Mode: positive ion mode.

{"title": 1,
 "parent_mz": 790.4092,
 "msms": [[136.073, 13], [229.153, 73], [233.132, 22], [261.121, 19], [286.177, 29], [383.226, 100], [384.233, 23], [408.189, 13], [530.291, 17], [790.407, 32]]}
Likely CCC(C)C(NC(=O)C1CCCN1C(=O)CNC(=O)C1CCCN1C(=O)C(Cc1ccccc1)NC(=O)C1CCCN1C(=O)C(N)Cc1ccc(O)cc1)C(=O)O or a close isomer (C41H55N7O9, [M+H]+). (p = 0.71). RT = 183 s.
Peak formulas, by exact mass: 229.153 C11H21N2O3+ | 233.132 C18H17+ | 790.407 C41H56N7O9+ (precursor)
Chance of each structure for C41H55N7O9 [M+H]+: CCC(C)C(NC(=O)C1CCCN1C(=O)CNC(=O)C1CCCN1C(=O)C(Cc1ccccc1)NC(=O)C1CCCN1C(=O)C(N)Cc1ccc(O)cc1)C(=O)O 0.71 | not listed 0.29

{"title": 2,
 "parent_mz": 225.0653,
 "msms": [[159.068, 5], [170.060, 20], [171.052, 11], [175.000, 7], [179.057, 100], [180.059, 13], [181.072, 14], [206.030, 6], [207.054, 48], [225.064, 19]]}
Ion formula probably C13H9N2O2+. A better scan would help confirm this. RT = 183 s

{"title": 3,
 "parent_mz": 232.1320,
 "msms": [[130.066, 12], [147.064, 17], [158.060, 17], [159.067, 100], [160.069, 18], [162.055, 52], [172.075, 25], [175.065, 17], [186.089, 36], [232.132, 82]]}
C14H18NO2+; most likely C14H17NO2 as [M+H]+. No structure assigned. (p = 0.83). RT = 206 s.
Peak formulas, by exact mass: 130.066 C9H8N+ | 158.060 C10H8NO+ | 162.055 C9H8NO2+ | 172.075 C11H10NO+ | 232.132 C14H18NO2+ (precursor)

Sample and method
Source: Pseudomonas aeruginosa
MS platform: microTOF LC
Genotype: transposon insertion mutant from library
Extract: ethyl acetate/methanol
Strain: PA14
Dataset: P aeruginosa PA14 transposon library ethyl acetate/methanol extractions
